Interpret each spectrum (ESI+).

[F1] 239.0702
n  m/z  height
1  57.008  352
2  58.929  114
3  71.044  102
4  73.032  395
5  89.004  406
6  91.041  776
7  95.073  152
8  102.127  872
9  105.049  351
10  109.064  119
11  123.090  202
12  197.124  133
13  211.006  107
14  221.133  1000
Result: No formula scored well. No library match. RT 2980 s.

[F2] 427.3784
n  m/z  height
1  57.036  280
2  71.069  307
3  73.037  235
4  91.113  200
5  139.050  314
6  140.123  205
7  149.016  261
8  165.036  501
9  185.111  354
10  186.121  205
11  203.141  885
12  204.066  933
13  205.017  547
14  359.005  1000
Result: The ion is C26H51O4+. A better scan would help confirm this. Much of the strong signal is not assigned to this ion. RT 2980 s.

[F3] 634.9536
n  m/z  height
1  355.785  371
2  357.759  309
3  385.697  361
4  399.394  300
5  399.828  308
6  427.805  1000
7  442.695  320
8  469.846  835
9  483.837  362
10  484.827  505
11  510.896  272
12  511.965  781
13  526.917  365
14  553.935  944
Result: Likely inorganic or metal-containing ion. (p = 0.65). RT 2980 s.

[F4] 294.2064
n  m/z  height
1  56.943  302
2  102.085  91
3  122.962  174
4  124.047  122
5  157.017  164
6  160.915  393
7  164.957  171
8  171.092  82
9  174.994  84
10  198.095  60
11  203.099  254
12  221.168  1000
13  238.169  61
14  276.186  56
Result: Tentative composition C17H28NO3+. Much of the strong signal is not assigned to this ion. RT 2980 s.

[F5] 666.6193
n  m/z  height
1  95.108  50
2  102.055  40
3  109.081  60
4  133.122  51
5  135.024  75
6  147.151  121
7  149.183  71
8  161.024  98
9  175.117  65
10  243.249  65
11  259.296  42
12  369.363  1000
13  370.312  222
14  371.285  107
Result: The ion is C45H80NO2+. A better scan would help confirm this. RT 2980 s.

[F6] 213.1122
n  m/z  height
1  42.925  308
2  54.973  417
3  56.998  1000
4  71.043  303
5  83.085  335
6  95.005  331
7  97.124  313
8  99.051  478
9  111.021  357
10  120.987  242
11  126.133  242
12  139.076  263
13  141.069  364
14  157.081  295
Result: Tentative composition C11H17O4+. RT 2980 s.

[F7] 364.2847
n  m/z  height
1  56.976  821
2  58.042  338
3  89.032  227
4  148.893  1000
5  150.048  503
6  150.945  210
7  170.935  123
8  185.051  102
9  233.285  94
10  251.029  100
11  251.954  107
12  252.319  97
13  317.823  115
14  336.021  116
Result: Tentative composition C22H38NO3+. Much of the strong signal is not assigned to this ion. RT 2981 s.

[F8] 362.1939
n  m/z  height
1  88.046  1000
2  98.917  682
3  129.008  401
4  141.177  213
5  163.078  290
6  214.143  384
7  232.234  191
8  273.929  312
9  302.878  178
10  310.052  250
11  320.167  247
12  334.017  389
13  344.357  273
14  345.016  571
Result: Tentative composition C18H29NNaO5+. Another ion of the same compound would help confirm this. Much of the strong signal is not assigned to this ion. RT 2981 s.

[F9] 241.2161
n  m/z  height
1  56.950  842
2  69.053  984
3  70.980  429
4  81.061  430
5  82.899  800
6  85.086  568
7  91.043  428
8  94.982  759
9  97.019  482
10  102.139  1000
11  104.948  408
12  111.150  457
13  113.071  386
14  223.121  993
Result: Tentative composition C15H29O2+. Much of the strong signal is not assigned to this ion. RT 2981 s.

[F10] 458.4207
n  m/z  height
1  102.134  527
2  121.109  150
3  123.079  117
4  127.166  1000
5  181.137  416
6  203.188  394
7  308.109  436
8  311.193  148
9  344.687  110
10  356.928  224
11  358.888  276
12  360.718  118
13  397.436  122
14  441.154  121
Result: Tentative composition C27H56NO4+. A better scan would help confirm this. Much of the strong signal is not assigned to this ion. RT 2981 s.

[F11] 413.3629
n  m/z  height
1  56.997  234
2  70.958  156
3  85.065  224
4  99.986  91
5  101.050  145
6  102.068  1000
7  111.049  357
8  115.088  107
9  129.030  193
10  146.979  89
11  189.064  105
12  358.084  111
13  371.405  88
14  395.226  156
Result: No formula scored well. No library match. RT 2981 s.

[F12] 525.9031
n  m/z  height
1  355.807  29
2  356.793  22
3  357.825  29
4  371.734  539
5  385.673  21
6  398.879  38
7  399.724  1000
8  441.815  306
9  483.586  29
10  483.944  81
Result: Likely inorganic or metal-containing ion. (p = 0.65). RT 2981 s.

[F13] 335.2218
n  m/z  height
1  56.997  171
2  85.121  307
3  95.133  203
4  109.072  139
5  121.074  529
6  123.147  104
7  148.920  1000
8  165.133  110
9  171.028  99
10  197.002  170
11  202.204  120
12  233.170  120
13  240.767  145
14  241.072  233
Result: Tentative composition C20H31O4+. RT 2981 s.

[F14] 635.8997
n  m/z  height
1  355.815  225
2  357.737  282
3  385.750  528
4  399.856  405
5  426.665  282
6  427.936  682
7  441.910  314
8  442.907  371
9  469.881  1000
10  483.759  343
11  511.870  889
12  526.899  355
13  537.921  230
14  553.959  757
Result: Likely inorganic or metal-containing ion. (p = 0.65). RT 2981 s.

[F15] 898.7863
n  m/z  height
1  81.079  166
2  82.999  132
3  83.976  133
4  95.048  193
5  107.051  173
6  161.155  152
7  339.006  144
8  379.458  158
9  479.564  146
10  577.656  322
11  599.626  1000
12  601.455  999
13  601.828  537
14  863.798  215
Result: Tentative composition C57H104NO6+. RT 2982 s.

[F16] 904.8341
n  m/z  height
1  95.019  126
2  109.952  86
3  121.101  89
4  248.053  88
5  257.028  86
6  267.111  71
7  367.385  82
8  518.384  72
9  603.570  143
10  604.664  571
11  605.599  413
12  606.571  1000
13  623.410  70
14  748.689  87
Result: Tentative composition C57H110NO6+. RT 2982 s.

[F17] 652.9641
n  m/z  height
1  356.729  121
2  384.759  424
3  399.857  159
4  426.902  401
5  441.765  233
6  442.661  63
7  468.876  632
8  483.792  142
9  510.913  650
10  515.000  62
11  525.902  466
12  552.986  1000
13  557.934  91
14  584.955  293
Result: Likely inorganic or metal-containing ion. (p = 0.65). RT 2982 s.

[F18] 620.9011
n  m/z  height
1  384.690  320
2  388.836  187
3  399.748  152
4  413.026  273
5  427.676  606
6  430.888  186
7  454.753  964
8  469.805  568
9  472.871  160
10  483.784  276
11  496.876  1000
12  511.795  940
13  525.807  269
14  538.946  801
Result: Likely inorganic or metal-containing ion. (p = 0.65). RT 2982 s.

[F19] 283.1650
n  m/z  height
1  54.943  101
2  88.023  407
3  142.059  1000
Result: Tentative composition C14H23N2O4+. A better scan would help confirm this. Much of the strong signal is not assigned to this ion. RT 2982 s.

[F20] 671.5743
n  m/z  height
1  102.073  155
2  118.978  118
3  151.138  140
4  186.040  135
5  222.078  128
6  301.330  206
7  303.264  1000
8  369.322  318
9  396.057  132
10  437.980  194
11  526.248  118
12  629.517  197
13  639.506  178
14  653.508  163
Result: Tentative composition C45H76NaO2+. Another ion of the same compound would help confirm this. RT 2983 s.

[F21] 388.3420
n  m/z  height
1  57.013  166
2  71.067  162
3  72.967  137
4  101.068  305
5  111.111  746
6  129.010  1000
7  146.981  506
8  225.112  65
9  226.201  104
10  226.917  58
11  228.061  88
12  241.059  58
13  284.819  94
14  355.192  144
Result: Tentative composition C22H46NO4+. A better scan would help confirm this. Much of the strong signal is not assigned to this ion. RT 2983 s.

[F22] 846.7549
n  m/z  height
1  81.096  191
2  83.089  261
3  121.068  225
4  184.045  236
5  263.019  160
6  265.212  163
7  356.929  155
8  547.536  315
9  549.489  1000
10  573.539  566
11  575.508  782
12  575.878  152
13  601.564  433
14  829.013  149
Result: The ion is C53H100NO6+. RT 2983 s.

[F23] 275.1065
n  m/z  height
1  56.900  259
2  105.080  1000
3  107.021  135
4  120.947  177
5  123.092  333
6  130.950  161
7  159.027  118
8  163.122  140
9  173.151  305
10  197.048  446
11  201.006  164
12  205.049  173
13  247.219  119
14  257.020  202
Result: No formula scored well. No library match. RT 2983 s.

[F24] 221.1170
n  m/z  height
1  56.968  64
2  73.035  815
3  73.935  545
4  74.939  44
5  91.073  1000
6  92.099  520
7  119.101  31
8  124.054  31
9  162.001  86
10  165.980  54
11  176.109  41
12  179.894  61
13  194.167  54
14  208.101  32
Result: Tentative composition C13H17O3+. A better scan would help confirm this. Much of the strong signal is not assigned to this ion. RT 2983 s.

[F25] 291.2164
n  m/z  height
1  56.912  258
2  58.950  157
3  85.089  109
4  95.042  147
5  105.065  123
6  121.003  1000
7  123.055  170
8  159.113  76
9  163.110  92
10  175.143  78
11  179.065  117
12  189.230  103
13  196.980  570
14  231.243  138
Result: No formula scored well. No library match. RT 2983 s.

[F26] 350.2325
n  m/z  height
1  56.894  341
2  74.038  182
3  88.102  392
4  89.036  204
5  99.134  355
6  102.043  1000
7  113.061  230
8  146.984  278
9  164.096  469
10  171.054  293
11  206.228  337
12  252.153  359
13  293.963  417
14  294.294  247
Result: Tentative composition C20H32NO4+. Much of the strong signal is not assigned to this ion. RT 2983 s.

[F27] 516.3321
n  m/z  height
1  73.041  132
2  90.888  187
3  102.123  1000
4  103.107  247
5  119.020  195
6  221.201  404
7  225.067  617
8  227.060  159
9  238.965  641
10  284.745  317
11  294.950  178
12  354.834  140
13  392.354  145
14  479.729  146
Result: Tentative composition C30H46NO6+. A better scan would help confirm this. Much of the strong signal is not assigned to this ion. RT 2983 s.

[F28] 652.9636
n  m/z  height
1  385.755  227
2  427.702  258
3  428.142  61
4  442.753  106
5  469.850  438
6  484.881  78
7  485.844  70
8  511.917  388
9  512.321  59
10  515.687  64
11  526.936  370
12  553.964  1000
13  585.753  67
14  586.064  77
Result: Likely inorganic or metal-containing ion. (p = 0.65). RT 2984 s.

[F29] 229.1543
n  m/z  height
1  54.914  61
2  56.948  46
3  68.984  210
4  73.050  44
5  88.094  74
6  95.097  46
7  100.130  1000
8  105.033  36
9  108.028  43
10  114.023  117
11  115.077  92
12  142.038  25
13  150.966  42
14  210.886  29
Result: Tentative composition C11H21N2O3+. A better scan would help confirm this. Much of the strong signal is not assigned to this ion. RT 2984 s.

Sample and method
Sample origin: Homo sapiens
Acquired on: Orbitrap Eclipse
Study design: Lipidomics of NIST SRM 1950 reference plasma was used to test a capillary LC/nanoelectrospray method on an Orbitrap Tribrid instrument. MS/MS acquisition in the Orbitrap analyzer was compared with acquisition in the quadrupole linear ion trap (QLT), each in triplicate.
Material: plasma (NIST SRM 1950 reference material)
Method: MS/MS in quadrupole linear ion trap
Study: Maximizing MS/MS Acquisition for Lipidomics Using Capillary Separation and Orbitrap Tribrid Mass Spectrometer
Tags: lipidomics, nanoLC, tribrid instrument
